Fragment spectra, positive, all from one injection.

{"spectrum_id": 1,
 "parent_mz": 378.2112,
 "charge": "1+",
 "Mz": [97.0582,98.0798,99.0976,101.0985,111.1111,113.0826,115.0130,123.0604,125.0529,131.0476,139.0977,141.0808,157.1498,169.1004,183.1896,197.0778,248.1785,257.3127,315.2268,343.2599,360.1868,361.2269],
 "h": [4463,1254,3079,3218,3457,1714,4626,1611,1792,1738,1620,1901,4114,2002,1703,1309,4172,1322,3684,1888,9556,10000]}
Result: Fragments with one fitting formula: 169.1004 C13H13+. It comes off at 2.3 min.

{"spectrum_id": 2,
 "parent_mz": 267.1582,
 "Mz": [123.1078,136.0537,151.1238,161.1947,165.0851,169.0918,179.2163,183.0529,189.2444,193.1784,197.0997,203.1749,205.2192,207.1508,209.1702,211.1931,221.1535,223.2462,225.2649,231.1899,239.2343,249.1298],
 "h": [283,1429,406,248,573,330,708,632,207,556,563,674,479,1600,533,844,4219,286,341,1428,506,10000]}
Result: Best ion formula, uncertain: C15H23O4+. Much of the strong signal is not assigned to this ion. It comes off at 2.9 min.

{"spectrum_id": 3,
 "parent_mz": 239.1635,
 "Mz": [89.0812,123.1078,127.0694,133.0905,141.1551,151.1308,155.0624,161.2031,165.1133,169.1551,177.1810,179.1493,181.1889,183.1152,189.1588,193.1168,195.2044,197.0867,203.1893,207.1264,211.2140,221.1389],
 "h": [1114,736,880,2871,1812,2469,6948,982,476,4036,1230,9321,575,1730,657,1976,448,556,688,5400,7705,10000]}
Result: The ion is C14H23O3+. This scan alone may not settle the call. Much of the strong signal is not assigned to this ion. It comes off at 2.9 min.

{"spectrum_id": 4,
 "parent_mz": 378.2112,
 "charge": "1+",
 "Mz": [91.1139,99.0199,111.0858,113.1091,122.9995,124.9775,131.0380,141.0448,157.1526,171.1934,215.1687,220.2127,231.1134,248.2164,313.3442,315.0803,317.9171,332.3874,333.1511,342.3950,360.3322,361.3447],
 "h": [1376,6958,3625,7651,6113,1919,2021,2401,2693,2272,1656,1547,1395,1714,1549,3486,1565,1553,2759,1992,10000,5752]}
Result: Fragments with one fitting formula: 141.0448 C9H5N2+. It comes off at 1.2 min.

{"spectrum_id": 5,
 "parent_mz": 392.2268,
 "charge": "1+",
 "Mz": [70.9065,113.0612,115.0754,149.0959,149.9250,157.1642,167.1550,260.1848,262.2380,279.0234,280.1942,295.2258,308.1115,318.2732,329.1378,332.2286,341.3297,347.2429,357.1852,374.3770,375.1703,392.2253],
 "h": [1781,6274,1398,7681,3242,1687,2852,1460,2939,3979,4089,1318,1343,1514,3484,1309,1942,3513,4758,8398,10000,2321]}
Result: Neutral losses: C5H8O4 to 260.1848. Fragments with one fitting formula: 149.0959 C10H13O+, 115.0754 C6H11O2+. It comes off at 1.4 min.

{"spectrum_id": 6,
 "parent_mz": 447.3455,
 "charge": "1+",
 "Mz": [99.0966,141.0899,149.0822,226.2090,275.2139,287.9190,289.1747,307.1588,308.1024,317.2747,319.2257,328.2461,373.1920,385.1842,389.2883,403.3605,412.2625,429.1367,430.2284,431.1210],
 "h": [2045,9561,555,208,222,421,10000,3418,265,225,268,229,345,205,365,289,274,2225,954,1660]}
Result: Best ion formula, uncertain: C28H47O4+. Much of the strong signal is not assigned to this ion. It comes off at 1.3 min.

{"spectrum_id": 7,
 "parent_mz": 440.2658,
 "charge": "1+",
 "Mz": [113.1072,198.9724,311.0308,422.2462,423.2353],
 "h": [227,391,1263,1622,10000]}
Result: The ion is C20H42NO7S+. This scan alone may not settle the call. It comes off at 2.8 min.

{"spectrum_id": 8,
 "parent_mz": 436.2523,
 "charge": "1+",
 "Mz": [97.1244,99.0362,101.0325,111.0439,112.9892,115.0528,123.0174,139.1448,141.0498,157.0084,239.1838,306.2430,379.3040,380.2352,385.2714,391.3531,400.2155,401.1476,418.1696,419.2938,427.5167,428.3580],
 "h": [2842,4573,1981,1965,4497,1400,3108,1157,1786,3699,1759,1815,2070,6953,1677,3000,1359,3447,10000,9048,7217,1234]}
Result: Best ion formula, uncertain: C20H38NO9+. This scan alone may not settle the call. Much of the strong signal is not assigned to this ion. It comes off at 3.1 min.

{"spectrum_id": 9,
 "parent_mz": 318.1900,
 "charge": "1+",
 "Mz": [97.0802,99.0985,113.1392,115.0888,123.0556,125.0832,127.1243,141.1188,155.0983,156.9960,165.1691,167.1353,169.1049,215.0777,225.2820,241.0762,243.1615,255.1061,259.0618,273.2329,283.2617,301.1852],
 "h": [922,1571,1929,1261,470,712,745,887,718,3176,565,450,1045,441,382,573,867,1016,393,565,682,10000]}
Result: Best ion formula, uncertain: C15H28NO6+. This scan alone may not settle the call. Much of the strong signal is not assigned to this ion. It comes off at 1.3 min.

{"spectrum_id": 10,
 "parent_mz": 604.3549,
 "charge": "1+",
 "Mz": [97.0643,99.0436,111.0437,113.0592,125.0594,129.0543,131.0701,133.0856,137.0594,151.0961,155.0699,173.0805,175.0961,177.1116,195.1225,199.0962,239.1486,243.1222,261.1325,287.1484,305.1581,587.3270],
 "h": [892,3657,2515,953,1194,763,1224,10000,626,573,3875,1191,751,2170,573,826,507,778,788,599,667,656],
 "ann": ["C6H9O+","C5H7O2+","C6H7O2+","C6H9O2+","C7H9O2+","C6H9O3+","C6H11O3+","C6H13O3+","C8H9O2+","C6H15O4+","C8H11O3+","C8H13O4+","C8H15O4+","C8H17O4+","C8H19O5+","C10H15O4+","C10H23O6+","C12H19O5+","C12H21O6+","C14H23O6+","C14H25O7+","C26H51O14+"]}
Result: Likely formula C26H50O14 ([M+NH4]+, ion C26H54NO14+). It comes off at 3.1 min.

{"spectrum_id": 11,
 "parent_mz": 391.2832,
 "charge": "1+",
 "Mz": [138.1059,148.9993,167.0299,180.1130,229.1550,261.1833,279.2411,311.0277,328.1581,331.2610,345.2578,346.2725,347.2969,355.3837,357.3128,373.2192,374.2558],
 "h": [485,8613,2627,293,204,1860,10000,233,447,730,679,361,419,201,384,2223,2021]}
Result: Best ion formula, uncertain: C24H39O4+. This scan alone may not settle the call. Much of the strong signal is not assigned to this ion. It comes off at 2.5 min.

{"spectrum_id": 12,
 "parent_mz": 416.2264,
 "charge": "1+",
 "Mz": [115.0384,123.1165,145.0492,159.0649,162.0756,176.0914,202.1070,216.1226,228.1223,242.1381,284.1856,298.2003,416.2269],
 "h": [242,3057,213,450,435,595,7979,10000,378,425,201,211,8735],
 "ann": ["","C9H15+","","C7H11O4+","C6H12NO4+","C7H14NO4+","C9H16NO4+","C10H18NO4+","","C12H20NO4+","","","precursor"]}
Result: Best ion formula, uncertain: C20H34NO8+. It comes off at 2.8 min.

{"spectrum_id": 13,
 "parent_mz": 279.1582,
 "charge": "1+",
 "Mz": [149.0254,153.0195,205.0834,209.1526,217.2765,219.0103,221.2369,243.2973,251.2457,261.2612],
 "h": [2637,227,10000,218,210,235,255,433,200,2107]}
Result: Likely formula C16H22O4 ([M+H]+, ion C16H23O4+). Much of the strong signal is not assigned to this ion. It comes off at 2.5 min.

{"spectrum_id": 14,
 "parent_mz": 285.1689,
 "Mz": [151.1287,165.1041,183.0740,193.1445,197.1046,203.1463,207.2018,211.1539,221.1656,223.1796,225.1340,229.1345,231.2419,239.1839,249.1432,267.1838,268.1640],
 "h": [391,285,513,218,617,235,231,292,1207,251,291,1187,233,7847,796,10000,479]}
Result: The ion is C15H25O5+. This scan alone may not settle the call. Much of the strong signal is not assigned to this ion. It comes off at 2.8 min.

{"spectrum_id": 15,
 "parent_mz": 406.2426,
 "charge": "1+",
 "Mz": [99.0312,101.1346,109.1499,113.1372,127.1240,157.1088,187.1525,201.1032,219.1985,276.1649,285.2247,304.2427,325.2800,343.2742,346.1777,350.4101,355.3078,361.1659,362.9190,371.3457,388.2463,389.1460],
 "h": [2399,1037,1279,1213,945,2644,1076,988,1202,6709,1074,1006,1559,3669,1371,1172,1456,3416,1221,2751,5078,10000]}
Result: No annotation. It comes off at 1.4 min.

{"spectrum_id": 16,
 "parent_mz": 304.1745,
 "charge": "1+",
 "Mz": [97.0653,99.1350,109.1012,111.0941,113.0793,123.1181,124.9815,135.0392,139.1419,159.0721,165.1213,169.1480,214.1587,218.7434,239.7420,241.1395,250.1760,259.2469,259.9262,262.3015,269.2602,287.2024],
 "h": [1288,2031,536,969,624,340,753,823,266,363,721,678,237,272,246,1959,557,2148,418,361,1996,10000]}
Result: Fragments with one fitting formula: 109.1012 C8H13+, 97.0653 C6H9O+. It comes off at 1.6 min.

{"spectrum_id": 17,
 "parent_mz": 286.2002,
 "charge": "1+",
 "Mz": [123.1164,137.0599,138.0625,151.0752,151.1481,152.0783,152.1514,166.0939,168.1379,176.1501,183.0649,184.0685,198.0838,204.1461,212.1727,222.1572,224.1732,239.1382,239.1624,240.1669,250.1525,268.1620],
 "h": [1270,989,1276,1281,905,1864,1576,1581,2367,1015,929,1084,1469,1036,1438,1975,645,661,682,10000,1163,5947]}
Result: The ion is C15H28NO4+. This scan alone may not settle the call. Much of the strong signal is not assigned to this ion. It comes off at 2.8 min.

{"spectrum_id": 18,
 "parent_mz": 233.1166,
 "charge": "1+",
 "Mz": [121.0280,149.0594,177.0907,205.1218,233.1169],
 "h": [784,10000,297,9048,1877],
 "ann": ["C7H5O2+","C9H9O2+","","C13H17O2+","precursor"]}
Result: [M+H-H2O]+ of C14H18O4; a weak lead is 5-(4-ethoxyphenyl)-3-methyl-5-oxopentanoic acid, CCOc1ccc(C(=O)CC(C)CC(=O)O)cc1 or something close to it. It comes off at 2.8 min.
Ranked candidates for C14H18O4 [M+H-H2O]+: 5-(4-ethoxyphenyl)-3-methyl-5-oxopentanoic acid, CCOc1ccc(C(=O)CC(C)CC(=O)O)cc1: 0.30; not listed: 0.70

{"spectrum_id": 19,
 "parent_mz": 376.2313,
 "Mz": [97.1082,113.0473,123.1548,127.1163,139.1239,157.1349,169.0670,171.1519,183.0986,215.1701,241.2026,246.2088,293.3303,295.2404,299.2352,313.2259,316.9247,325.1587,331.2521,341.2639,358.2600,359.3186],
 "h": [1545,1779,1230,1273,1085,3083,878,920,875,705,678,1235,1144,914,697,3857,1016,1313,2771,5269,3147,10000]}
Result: Best ion formula, uncertain: C18H34NO7+. This scan alone may not settle the call. Much of the strong signal is not assigned to this ion. It comes off at 1.6 min.

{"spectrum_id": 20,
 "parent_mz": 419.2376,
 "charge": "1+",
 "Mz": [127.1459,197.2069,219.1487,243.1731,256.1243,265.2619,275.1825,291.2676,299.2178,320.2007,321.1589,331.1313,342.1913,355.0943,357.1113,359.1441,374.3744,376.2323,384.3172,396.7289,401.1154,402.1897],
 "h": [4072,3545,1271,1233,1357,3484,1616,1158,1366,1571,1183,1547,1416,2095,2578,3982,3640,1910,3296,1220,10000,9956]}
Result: Neutral losses: HNCO to 376.2323. It comes off at 1.8 min.

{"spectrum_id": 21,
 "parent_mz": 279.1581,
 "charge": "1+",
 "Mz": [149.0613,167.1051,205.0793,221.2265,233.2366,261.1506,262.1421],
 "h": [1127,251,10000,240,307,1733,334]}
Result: Best ion formula, uncertain: C16H23O4+. Much of the strong signal is not assigned to this ion. It comes off at 1.4 min.

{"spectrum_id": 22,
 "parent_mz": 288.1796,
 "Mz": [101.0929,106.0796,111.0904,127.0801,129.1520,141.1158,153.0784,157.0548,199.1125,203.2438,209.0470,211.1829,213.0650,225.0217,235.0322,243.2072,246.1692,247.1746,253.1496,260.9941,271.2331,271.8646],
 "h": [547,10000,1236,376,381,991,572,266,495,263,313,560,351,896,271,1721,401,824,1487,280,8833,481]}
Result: Best ion formula, uncertain: C14H26NO5+. This scan alone may not settle the call. Much of the strong signal is not assigned to this ion. It comes off at 2.0 min.

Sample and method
Organism or sample type: Homo sapiens
Mass spectrometer: LTQ Orbitrap Velos
Sample: time: 12 h; extract: MPLEx chloroform phase (lipids); method: lipidomics, positive mode, HSS T3 column, LTQ Orbitrap Velos; material: primary human microvascular endothelial cells; treatment: mock infection
Project: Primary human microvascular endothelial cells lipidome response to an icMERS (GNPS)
